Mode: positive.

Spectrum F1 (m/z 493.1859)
349.0720 ... 5454 <C20H13O6+>, 351.0870 ... 2470 <C20H15O6+>, 385.1091 ... 2925, 403.1182 ... 9677 <C24H19O6+ (loss of C4H10O2)>,
404.1231 ... 2915, 405.1365 ... 2372 <C24H21O6+ (loss of C4H8O2)>, 421.1293 ... 9999 <C24H21O7+ (loss of C4H8O)>, 422.1352 ... 3247,
475.1763 ... 4018 <C28H27O7+ (loss of H2O)>, 493.1854 ... 6352 <C28H29O8+ (precursor)>
Annotation: Ion formula probably C28H29O8+. (p = 0.53). Elutes at 4.3 min.

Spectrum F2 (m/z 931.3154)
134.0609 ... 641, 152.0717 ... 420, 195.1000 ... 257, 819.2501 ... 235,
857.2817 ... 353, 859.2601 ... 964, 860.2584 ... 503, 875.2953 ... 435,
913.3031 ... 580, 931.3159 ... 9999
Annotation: Mass differences fit H2O to 913.3031. Low-mass fragments fit 152.0717 C8H10NO2+. Formula: undetermined. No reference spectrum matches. Elutes at 4.3 min.

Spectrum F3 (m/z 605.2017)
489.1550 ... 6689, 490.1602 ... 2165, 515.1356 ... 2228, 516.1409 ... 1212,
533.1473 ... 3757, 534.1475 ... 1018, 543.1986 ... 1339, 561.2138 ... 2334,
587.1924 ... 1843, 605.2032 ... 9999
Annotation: Mass differences fit H2O to 587.1924, CO2 to 561.2138. Formula: undetermined. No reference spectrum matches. Elutes at 4.4 min.

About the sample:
Organism: ChrysosporiumMerdarium
Instrument: impact HD
Preparation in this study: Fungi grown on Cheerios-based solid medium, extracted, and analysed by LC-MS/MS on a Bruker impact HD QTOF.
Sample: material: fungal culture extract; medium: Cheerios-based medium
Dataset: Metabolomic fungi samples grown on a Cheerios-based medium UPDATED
